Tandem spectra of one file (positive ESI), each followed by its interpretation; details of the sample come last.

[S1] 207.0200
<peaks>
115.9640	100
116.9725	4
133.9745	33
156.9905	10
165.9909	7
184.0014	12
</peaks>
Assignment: Reads as inorganic or metal-containing ion. A better scan would help confirm this. Retention 11.7 min.

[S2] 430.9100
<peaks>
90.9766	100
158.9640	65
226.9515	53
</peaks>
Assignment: Reads as inorganic or metal-containing ion. Retention 11.7 min.

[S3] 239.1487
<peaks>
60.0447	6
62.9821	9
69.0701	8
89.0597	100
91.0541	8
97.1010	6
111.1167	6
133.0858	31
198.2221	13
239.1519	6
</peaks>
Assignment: Main product ions: 133.0858 C6H13O3+, 111.1167 C8H15+, 97.1010 C7H13+, 91.0541 C7H7+, 89.0597 C4H9O2+, 69.0701 C5H9+. Tentatively pentaethylene glycol, OCCOCCOCCOCCOCCO (C10H22O6, [M+H]+). Retention 11.7 min.
Chance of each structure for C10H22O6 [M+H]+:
  68% pentaethylene glycol, OCCOCCOCCOCCOCCO
  4% 4-[2-[2-(2-hydroxyethoxy)ethoxy]ethoxy]butane-1,3-diol, OCCOCCOCCOCC(O)CCO
  28% other

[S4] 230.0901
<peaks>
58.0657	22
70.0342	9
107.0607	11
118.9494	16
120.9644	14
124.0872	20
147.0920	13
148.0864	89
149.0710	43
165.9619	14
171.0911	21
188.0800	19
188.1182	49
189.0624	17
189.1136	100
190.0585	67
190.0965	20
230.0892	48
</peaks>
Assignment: Neutral losses: C2H2O to 188.0800. Ion formula probably C10H13N3NaO2+. Another ion of the same compound would help confirm this. Retention 11.7 min.

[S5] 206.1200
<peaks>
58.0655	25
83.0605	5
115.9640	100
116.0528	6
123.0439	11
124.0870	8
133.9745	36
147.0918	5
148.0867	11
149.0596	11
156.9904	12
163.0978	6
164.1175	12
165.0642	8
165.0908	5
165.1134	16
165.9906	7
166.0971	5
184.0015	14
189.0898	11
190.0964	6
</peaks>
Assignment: Formula: undetermined. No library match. Retention 11.7 min.

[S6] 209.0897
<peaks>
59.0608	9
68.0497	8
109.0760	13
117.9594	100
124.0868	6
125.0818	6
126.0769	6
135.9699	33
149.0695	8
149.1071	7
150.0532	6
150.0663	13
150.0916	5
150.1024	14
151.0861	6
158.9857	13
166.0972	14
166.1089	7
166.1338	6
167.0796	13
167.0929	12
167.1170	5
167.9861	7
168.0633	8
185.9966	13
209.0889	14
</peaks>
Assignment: Neutral losses: C2H2O to 167.0796. Composition C8H14N2NaO3+; not identified further. Another ion of the same compound would help confirm this. Some main peaks are unassigned, so the spectrum may be mixed. Retention 11.7 min.

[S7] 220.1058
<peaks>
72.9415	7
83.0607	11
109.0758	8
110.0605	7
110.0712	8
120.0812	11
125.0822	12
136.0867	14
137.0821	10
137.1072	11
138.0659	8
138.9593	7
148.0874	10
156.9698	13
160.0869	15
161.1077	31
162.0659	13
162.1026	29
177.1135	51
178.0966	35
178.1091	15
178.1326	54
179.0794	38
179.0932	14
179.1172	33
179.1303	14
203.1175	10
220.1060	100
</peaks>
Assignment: Formula: undetermined. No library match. Retention 11.8 min.

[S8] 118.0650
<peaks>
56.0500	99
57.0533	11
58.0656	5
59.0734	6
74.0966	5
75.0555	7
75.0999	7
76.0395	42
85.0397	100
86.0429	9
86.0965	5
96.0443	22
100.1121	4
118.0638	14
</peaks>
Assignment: Ion formula probably C8H8N+. Retention 11.8 min.

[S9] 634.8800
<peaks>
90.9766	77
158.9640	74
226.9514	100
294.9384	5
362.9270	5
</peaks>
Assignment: Reads as inorganic or metal-containing ion. Retention 11.8 min.

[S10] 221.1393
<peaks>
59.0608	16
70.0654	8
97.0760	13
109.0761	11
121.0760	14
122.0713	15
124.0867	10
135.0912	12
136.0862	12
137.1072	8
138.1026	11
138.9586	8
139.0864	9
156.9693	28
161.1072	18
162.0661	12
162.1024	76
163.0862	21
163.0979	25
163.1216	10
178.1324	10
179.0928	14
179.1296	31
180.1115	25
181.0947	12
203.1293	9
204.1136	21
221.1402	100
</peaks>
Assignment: Neutral losses: NH3 to 204.1136, C2H2O to 179.1296, C3H6 to 179.0928, C3H9N to 162.0661. Fragments: 179.1296 C9H15N4+, 163.0979 C8H11N4+, 162.1024 C9H12N3+. Ion formula probably C11H17N4O+. Retention 11.8 min.

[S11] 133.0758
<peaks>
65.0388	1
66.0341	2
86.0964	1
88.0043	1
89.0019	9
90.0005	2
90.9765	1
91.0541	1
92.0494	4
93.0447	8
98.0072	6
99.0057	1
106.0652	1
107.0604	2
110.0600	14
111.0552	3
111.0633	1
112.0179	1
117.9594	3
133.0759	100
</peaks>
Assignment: Neutral losses: HCN to 106.0652. Composition C8H9N2+; not identified further. Another ion of the same compound would help confirm this. Retention 11.8 min.

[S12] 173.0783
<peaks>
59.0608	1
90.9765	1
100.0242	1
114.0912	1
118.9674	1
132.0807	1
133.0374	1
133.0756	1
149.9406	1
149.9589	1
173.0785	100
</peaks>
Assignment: Ion formula probably C6H14NaO4+. A better scan would help confirm this. Retention 11.8 min.

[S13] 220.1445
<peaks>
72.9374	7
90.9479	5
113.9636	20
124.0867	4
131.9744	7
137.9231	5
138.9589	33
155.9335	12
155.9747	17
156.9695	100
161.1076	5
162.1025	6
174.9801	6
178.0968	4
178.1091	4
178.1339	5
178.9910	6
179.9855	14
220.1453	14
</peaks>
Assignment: Ion formula probably C12H18N3O+. A better scan would help confirm this. Some main peaks are unassigned, so the spectrum may be mixed. Retention 11.8 min.

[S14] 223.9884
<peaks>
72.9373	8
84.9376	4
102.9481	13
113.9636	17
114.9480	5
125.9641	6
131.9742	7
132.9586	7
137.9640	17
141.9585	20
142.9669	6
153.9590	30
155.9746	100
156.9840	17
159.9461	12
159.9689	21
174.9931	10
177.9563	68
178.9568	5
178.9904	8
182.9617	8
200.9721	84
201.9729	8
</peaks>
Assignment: Reads as inorganic or metal-containing ion. Retention 11.8 min.

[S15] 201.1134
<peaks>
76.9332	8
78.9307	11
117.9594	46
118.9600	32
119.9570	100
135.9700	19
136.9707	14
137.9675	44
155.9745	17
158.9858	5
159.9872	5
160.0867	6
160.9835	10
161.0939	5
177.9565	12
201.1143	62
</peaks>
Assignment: Reads as inorganic or metal-containing ion. Retention 11.8 min.

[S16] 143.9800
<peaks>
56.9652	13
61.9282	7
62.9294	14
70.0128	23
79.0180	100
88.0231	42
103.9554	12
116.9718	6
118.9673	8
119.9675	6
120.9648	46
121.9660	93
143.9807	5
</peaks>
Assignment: Reads as inorganic or metal-containing ion. Retention 11.9 min.

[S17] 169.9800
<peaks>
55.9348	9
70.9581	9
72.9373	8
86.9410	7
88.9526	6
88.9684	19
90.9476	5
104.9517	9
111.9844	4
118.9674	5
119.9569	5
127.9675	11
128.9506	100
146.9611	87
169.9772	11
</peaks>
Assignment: Reads as inorganic or metal-containing ion. Retention 11.9 min.

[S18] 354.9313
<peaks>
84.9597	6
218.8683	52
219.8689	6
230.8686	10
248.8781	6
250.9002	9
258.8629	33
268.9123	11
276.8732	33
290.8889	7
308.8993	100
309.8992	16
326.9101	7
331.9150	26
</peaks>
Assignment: Reads as inorganic or metal-containing ion. Retention 11.9 min.

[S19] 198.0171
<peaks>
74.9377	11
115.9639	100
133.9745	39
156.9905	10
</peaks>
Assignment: Reads as inorganic or metal-containing ion. Retention 11.9 min.

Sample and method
Source given for the study: food fermentation metagenome
MS platform: Q Exactive
Preparation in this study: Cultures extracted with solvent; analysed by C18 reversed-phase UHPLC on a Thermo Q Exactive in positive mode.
Method: C18 RP-UHPLC positive, Q Exactive
Dataset: cheese cultures - Jan 2018
Accession: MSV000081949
